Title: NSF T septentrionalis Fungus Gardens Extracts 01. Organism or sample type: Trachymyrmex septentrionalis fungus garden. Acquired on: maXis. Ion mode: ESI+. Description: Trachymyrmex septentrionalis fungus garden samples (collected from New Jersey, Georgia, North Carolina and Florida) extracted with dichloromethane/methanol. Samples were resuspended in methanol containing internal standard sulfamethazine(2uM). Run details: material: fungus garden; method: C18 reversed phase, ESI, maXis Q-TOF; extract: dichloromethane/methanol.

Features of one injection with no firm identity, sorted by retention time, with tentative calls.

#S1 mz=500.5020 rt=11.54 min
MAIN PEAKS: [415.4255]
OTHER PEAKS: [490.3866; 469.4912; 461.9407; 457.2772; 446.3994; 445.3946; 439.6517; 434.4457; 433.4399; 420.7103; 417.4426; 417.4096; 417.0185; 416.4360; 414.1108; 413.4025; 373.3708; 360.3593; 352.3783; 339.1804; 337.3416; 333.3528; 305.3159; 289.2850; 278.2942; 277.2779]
Tentative composition C31H66NO3+. This scan alone may not settle the call. Some main peaks are unassigned, so the spectrum may be mixed.

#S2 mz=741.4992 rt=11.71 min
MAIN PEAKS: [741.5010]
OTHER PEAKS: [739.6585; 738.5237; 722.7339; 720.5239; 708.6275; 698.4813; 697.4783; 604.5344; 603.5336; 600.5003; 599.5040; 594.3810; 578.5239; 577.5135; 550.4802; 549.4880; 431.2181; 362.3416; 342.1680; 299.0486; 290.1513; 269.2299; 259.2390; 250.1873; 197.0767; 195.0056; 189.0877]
Tentative composition C39H75NaO9P+. This ion alone may not settle the call. Estimated probability 0.59.

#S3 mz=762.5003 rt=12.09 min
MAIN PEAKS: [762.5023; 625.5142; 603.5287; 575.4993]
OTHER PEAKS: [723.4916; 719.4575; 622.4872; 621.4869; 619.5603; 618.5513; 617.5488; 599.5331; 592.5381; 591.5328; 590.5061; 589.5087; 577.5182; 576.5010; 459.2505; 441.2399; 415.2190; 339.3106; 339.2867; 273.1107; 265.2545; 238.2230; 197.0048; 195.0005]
Tentative composition C41H74NNaO8P+. This scan alone may not settle the call. Estimated probability 0.75.

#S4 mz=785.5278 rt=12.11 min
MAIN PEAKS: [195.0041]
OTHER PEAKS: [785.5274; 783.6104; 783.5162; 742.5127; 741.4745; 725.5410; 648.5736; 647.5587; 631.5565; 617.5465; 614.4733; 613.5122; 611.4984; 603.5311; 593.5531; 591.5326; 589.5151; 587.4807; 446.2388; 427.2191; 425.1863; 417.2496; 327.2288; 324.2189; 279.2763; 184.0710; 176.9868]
Ion C41H79NaO10P+, likely [M+Na]+ of C41H79O10P; structure open. Likely class: Glycerophospholipids. Estimated probability 0.81.

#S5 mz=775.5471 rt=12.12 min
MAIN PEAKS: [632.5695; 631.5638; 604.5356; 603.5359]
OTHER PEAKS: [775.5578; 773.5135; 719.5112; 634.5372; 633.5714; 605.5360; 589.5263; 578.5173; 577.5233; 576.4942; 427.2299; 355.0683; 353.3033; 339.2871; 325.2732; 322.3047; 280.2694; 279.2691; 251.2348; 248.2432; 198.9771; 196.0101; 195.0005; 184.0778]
Tentative composition C42H80O10P+.
